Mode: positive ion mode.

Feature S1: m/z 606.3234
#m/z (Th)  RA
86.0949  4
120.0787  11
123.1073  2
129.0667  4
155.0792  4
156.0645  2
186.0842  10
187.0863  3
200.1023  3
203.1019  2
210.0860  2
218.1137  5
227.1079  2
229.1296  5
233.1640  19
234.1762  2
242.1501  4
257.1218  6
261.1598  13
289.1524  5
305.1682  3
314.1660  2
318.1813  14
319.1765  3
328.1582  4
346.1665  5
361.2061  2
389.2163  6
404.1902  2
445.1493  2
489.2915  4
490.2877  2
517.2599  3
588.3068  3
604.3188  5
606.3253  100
Ion formula probably C28H44N7O8+. (p = 0.80). tR 150 s.
Chance of each structure for C28H43N7O8 [M+H]+: CC(C)CC(NC(=O)C(N)Cc1ccccc1)C(=O)NC(CCC(N)=O)C(=O)NCC(=O)NC(C)C(=O)NC(C)C(=O)O (in silico) 0.11; CC(C)CC(NC(=O)C(C)NC(=O)C(N)Cc1ccccc1)C(=O)NCC(=O)NC(CCC(=O)O)C(=O)NC(C)C(N)=O 0.06; not listed 0.83
Peak formulas, by exact mass: 489.2915: C22H41N4O8+; 445.1493: C21H23N3O8+•; 328.1582: C8H22N7O7+; 318.1813: C17H24N3O3+; 261.1598: C15H21N2O2+; 242.1501: C11H20N3O3+; 233.1640: C14H21N2O+; 229.1296: C9H17N4O3+; 227.1079: C15H15O2+; 203.1019: C8H15N2O4+; 200.1023: C8H14N3O3+; 156.0645: C7H10NO3+; 155.0792: C5H9N5O+•; 129.0667: C5H9N2O2+

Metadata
Sample origin: Mus musculus
Mass spectrometer: maXis
Preparation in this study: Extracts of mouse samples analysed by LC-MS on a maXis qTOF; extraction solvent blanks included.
Run details: genotype: Iga knockout; model: MUP-uPA
Dataset: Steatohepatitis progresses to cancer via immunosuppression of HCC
